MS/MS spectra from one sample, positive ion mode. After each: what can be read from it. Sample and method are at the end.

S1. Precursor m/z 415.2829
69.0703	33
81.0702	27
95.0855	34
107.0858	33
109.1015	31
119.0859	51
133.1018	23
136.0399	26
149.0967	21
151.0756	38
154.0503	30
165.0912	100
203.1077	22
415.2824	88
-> Low-mass fragments fit 154.0503 C7H8NO3+, 149.0967 C10H13O+, 133.1018 C10H13+, 119.0859 C9H11+, 109.1015 C8H13+, 107.0858 C8H11+, 95.0855 C7H11+, 81.0702 C6H9+, 69.0703 C5H9+. Tentative formulas, best first: C24H40NaO4+ (86% of fragment height). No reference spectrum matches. Elutes at 5.8 min.

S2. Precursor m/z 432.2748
67.0546	15	C5H7+
69.0703	16	C5H9+
81.0701	24	C6H9+
95.0857	30	C7H11+
109.1015	16	C8H13+
119.0859	23	C9H11+
135.1173	14	C10H15+
136.0397	62	C7H6NO2+
151.0756	91	C9H11O2+
154.0502	15	C7H8NO3+
191.1071	30	C12H15O2+
255.2109	75	C19H27+
273.2215	100	C19H29O+
415.3210	38
-> C25H38NO5+; most likely C25H37NO5 as [M+H]+. No structure assigned. Estimated probability 0.82. Elutes at 5.9 min.

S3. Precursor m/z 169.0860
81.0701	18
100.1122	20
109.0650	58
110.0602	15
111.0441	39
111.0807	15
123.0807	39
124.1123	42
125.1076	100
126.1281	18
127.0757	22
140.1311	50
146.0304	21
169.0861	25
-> Precursor loses C2H2O to 127.0757, CH2O2 to 123.0807, C2H4O2 to 109.0650. Low-mass fragments fit 127.0757 C7H11O2+, 123.0807 C8H11O+, 111.0807 C7H11O+, 111.0441 C6H7O2+, 110.0602 C6H8NO+, 109.0650 C7H9O+, 81.0701 C6H9+. No confident formula. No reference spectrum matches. Elutes at 6.1 min.

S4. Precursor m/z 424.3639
71.0859	19	C5H11+
85.1013	9	C6H13+
89.0598	100
90.9768	18
107.0857	8	C8H11+
133.0862	58
133.1014	9	C10H13+
165.0915	20	C10H13O2+
167.0704	12
177.1124	12
209.1856	8
220.9345	18
239.1489	39	C10H23O6+
395.0358	8
-> Likely Laureth-5, CCCCCCCCCCCCOCCOCCOCCOCCOCCO or a close isomer (C22H46O6, [M+NH4]+). Likely class: Organooxygen compounds. Estimated probability 0.76. Elutes at 6.1 min.
Ranked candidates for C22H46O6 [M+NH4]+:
Laureth-5, CCCCCCCCCCCCOCCOCCOCCOCCOCCO 0.34
CCCCCCCCCCC(C)OCCOCCOCCOCCOCCO 0.17
none of these 0.49

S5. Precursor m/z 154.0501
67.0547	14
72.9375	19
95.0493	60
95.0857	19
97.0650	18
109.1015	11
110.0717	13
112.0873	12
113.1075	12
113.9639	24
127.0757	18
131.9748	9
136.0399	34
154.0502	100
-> C7H8NO3+; most likely C7H7NO3 as [M+H]+. No structure assigned. Elutes at 6.2 min.

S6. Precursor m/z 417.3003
55.0548	9	C4H7+
71.0861	11	C5H11+
81.0702	12	C6H9+
90.9769	17
91.8882	8
101.0603	10	C5H9O2+
111.0444	16	C6H7O2+
123.1173	9	C9H15+
129.0553	21	C6H9O3+
147.0658	14	C6H11O4+
165.0913	100	C10H13O2+
166.0950	9
183.1025	11	C10H15O3+
201.1133	31	C10H17O4+
-> C26H41O4+; most likely C26H40O4 as [M+H]+. No structure assigned. Likely class: Prenol lipids. Estimated probability 0.72. Elutes at 6.2 min.

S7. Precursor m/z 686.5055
57.0704	21	C4H9+
71.0859	27	C5H11+
73.0651	6	C4H9O+
85.1014	14	C6H13+
87.0442	16	C4H7O2+
89.0598	50	C4H9O2+
90.0633	6
103.0391	100	C4H7O3+
103.0755	8	C5H11O2+
117.0913	7	C6H13O2+
133.0864	21	C6H13O3+
147.0657	13	C6H11O4+
255.8386	5
527.8274	7
-> Tentatively CCCCCCCCCCCCCCOCCOCCOCCOCCOCCOCCOCCOCCOCCOCC(=O)O or a related isomer (C34H68O12, [M+NH4]+). Likely class: Carboxylic acids and derivatives. Estimated probability 0.64. Elutes at 6.5 min.
Ranked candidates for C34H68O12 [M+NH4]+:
CCCCCCCCCCCCCCOCCOCCOCCOCCOCCOCCOCCOCCOCCOCC(=O)O 0.64
none of these 0.36

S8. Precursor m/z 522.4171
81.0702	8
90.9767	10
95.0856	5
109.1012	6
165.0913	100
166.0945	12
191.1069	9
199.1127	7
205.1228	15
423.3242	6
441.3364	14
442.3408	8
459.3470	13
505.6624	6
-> Low-mass fragments fit 165.0913 C10H13O2+, 109.1012 C8H13+, 95.0856 C7H11+, 81.0702 C6H9+. Tentative formulas, best first: C31H56NO5+ (66% of fragment height). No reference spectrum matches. Elutes at 6.6 min.

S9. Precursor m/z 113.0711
56.0500	13	C3H6N+ (C2H3NO lost)
58.0657	26	C3H8N+ (C2HNO lost)
69.0451	19	C3H5N2+ (C2H4O lost)
70.0655	80	C4H8N+ (HNCO lost)
71.0607	17	C3H7N2+ (C2H2O lost)
72.0811	35
79.0545	19
83.0606	100	C4H7N2+ (CH2O lost)
89.0020	34
95.0605	35	C5H7N2+ (H2O lost)
96.0809	78
97.0762	14
98.0074	13
113.0711	55	C5H9N2O+ (precursor)
-> C5H9N2O+; most likely C5H8N2O as [M+H]+. No structure assigned. Estimated probability 0.75. Elutes at 6.7 min.

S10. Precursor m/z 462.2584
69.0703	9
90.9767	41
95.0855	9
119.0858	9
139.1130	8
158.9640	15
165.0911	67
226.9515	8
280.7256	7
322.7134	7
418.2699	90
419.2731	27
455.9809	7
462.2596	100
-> Precursor loses CO2 to 418.2699. Low-mass fragments fit 119.0858 C9H11+, 95.0855 C7H11+, 69.0703 C5H9+. No confident formula. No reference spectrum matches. Elutes at 6.9 min.

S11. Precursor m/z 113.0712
58.0657	19	C3H8N+ (C2HNO lost)
69.0451	23	C3H5N2+ (C2H4O lost)
70.0655	72	C4H8N+ (HNCO lost)
71.0607	33	C3H7N2+ (C2H2O lost)
72.0811	35
83.0606	100	C4H7N2+ (CH2O lost)
85.0761	18	C4H9N2+ (CO lost)
89.0021	32
90.0008	19
95.0605	33	C5H7N2+ (H2O lost)
96.0808	35
97.0761	19
98.0074	18
113.0712	97	C5H9N2O+ (precursor)
-> C5H9N2O+; most likely C5H8N2O as [M+H]+. No structure assigned. Estimated probability 0.76. Elutes at 8.3 min.

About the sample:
Organism or sample type: Homo sapiens
Acquired on: Q Exactive
Preparation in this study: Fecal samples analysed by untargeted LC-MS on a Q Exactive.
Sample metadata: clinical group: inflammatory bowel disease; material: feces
Study: IBD Stool Samples Metabolomics
